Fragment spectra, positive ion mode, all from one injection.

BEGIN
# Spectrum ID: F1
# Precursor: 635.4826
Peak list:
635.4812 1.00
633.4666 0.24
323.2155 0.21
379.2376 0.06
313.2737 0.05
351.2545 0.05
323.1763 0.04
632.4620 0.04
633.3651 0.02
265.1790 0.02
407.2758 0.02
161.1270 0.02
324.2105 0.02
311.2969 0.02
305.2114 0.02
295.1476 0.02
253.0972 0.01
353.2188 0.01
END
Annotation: Tentative composition C38H67O7+. Another ion of the same compound would help confirm this. It comes off at 8.9 min.

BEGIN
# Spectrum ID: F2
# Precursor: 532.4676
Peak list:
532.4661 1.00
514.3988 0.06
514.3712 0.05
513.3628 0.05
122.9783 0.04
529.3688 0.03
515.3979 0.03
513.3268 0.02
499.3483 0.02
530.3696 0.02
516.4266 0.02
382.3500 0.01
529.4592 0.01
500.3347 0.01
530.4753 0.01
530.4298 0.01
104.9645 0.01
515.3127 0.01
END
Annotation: Ion formula C32H63NNaO3+; adduct and structure open. Another ion of the same compound would help confirm this. It comes off at 8.9 min.

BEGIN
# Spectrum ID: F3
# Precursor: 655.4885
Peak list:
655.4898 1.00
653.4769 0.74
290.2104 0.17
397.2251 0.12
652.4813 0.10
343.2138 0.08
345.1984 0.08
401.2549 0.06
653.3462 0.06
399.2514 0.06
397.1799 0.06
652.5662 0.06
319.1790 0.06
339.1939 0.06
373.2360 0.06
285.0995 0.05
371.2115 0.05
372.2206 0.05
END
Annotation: Tentative composition C39H68NaO6+. A better scan would help confirm this. It comes off at 9.0 min.

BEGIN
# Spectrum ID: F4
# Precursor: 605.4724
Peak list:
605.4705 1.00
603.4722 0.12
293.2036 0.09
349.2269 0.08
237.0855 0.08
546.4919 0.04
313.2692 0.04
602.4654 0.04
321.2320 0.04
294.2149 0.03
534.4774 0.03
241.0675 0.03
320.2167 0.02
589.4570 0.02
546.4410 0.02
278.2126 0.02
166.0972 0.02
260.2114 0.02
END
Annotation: Tentative composition C35H66NaO6+. A better scan would help confirm this. It comes off at 9.1 min.

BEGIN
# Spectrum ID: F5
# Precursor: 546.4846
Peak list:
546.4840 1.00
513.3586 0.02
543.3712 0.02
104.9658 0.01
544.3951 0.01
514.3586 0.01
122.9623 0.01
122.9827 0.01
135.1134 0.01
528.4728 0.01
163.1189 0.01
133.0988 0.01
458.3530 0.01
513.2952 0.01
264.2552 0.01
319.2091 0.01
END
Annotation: Ion formula C33H65NNaO3+; adduct and structure open. Another ion of the same compound would help confirm this. It comes off at 9.1 min.

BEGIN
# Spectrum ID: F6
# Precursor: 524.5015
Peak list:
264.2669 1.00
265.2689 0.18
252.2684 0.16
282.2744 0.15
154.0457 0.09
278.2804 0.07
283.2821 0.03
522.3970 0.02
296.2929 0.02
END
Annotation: Probably Cer 33:1;O2, C33H65NO3, as [M+H]+. (p = 0.73). It comes off at 9.1 min.
Annotated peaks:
- 264.2669 = C18H34N+
- 252.2684 = C17H34N+

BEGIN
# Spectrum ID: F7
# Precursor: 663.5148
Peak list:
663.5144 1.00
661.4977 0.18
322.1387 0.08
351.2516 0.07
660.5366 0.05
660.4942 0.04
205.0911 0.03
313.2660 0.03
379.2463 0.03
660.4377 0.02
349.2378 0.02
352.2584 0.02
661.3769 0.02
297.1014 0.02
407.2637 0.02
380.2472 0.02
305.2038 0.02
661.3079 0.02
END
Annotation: Formula candidates: C35H71N2O9+, score 0.10. It comes off at 9.1 min.

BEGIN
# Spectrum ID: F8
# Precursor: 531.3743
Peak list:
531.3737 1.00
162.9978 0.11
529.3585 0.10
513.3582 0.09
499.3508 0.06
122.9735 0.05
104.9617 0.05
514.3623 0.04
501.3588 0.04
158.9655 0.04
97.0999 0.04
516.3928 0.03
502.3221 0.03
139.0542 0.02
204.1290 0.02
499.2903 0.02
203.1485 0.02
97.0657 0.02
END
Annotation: Losses from the precursor: CH4O to 499.3508. Low-mass fragments fit 97.0999 C7H13+, 97.0657 C6H9O+. It comes off at 9.1 min.

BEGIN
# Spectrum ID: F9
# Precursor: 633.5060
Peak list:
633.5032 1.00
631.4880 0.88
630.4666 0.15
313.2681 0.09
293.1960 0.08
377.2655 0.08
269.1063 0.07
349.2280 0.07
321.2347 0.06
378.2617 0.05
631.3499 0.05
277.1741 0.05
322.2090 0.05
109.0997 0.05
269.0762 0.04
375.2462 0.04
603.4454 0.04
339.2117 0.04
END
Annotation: Ion formula C37H70NaO6+; adduct and structure open. A better scan would help confirm this. It comes off at 9.1 min.

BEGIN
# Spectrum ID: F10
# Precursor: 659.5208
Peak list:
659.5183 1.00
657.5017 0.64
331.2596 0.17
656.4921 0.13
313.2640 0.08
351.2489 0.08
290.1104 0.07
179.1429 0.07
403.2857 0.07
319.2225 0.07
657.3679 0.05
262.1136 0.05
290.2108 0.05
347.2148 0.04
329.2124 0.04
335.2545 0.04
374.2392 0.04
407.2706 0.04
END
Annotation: Ion formula C39H72NaO6+; adduct and structure open. A better scan would help confirm this. It comes off at 9.3 min.

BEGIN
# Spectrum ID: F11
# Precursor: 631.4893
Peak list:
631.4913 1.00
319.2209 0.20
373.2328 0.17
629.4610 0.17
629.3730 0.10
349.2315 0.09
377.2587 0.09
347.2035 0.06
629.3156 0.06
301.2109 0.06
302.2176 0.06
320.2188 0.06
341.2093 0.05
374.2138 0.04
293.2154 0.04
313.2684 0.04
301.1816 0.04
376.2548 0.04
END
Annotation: Ion formula C37H68NaO6+; adduct and structure open. A better scan would help confirm this. It comes off at 9.3 min.

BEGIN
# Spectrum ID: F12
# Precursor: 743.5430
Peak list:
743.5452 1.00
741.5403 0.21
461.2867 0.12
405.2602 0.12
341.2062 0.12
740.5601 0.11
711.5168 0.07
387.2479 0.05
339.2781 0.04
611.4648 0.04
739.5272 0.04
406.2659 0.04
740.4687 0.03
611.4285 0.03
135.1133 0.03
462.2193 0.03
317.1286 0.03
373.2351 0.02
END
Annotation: Losses from the precursor: CH4O to 711.5168. It comes off at 9.4 min.

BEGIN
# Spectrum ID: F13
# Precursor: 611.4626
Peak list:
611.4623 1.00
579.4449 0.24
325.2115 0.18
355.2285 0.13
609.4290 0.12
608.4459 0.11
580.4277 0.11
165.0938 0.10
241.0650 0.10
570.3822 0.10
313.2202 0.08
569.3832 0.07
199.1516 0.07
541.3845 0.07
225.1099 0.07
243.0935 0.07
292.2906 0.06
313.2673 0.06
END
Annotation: Tentative composition C37H64NaO5+. A better scan would help confirm this. It comes off at 9.4 min.

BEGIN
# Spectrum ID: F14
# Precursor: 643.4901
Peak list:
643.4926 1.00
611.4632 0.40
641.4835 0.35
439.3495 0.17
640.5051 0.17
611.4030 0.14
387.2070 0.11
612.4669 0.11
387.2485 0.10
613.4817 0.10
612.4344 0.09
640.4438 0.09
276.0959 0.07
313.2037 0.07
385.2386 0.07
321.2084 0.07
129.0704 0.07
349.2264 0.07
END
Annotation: Losses from the precursor: CH2O to 613.4817, CH4O to 611.4632. Low-mass fragments fit 129.0704 C10H9+. It comes off at 9.4 min.

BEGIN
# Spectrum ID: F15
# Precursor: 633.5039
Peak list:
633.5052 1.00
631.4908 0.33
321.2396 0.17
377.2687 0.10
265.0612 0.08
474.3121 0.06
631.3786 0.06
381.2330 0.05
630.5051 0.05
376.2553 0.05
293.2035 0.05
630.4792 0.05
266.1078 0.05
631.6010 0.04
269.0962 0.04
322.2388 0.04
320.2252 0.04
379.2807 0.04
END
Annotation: Tentative composition C34H69N2O8+. A better scan would help confirm this. It comes off at 9.4 min.

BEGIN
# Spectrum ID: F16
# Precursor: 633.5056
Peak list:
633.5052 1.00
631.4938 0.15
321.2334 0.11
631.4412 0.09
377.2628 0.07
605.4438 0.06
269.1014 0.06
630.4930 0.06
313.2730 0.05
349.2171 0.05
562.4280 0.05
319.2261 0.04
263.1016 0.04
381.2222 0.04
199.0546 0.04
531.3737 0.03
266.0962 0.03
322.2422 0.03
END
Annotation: Tentative composition C34H69N2O8+. A better scan would help confirm this. It comes off at 9.4 min.

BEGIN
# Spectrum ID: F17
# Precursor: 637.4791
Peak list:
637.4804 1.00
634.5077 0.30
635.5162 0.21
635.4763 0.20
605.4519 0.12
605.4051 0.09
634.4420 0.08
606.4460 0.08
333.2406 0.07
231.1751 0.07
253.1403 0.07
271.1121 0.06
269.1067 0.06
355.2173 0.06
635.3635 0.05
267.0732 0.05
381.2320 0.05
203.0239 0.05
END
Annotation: Losses from the precursor: CH4O to 605.4519. It comes off at 9.5 min.

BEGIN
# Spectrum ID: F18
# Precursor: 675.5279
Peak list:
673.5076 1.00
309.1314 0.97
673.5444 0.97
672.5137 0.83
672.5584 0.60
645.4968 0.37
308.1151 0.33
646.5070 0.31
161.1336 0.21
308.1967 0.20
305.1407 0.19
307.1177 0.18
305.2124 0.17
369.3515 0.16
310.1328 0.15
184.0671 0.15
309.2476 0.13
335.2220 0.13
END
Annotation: Reads as inorganic or metal-containing ion. A better scan would help confirm this. (p = 0.78). It comes off at 9.6 min.

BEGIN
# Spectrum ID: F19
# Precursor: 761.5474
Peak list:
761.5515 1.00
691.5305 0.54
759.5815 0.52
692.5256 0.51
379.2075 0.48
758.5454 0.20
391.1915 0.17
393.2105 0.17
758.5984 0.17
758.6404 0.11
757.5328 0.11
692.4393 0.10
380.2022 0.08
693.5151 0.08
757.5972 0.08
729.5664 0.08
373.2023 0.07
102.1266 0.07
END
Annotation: Low-mass fragments fit 102.1266 C6H16N+. It comes off at 9.9 min.

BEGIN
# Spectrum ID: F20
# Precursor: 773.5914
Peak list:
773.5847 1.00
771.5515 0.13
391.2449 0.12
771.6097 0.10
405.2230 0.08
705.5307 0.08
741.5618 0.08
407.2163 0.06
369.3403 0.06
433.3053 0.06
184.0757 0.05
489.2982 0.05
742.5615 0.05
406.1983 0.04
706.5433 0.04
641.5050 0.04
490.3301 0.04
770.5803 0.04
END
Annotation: Losses from the precursor: CH4O to 741.5618, C5H8 to 705.5307. It comes off at 10.0 min.

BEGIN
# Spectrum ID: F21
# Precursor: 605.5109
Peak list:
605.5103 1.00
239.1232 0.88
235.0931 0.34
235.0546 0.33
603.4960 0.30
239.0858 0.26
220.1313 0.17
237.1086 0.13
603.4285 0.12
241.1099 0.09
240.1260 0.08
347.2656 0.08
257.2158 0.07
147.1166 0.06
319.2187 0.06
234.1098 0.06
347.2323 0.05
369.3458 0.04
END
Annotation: Tentative composition C38H69O5+. Another ion of the same compound would help confirm this. It comes off at 10.1 min.

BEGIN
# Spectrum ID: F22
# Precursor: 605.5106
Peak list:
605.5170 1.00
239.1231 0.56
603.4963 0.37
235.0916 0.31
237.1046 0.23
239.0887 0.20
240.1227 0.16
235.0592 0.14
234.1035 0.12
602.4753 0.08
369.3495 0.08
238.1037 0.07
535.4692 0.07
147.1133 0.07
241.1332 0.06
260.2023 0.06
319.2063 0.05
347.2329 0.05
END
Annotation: Tentative composition C38H69O5+. Another ion of the same compound would help confirm this. It comes off at 10.1 min.

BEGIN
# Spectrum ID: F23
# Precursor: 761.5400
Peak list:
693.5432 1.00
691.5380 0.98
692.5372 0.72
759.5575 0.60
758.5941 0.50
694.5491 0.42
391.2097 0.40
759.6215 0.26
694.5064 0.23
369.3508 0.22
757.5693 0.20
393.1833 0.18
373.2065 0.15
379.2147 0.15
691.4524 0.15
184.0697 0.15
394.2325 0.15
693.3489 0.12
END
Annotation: A weak lead: PC 32:3;O, C40H74NO9P, [M+NH4]+. (p = 0.56). It comes off at 10.1 min.
Annotated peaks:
- 694.5064 = C36H73NO9P+ (C4H5N lost)
- 691.5380 = C37H76N2O7P+ (C3H2O2 lost)
- 369.3508 = C27H45+

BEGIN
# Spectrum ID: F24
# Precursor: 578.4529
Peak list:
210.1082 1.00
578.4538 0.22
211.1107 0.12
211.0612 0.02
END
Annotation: Formula candidates: C33H60N3O5+, score 0.09. It comes off at 10.1 min.

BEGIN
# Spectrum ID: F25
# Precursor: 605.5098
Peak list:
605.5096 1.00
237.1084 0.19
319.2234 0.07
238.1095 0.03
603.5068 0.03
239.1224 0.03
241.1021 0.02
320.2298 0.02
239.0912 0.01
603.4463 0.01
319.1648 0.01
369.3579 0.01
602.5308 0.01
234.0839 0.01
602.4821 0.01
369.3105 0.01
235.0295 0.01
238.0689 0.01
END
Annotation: Formula candidates: C33H69N2O7+, score 0.10. It comes off at 10.2 min.

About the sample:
Source given for the study: animalia
Mass spectrometer: maXis
Preparation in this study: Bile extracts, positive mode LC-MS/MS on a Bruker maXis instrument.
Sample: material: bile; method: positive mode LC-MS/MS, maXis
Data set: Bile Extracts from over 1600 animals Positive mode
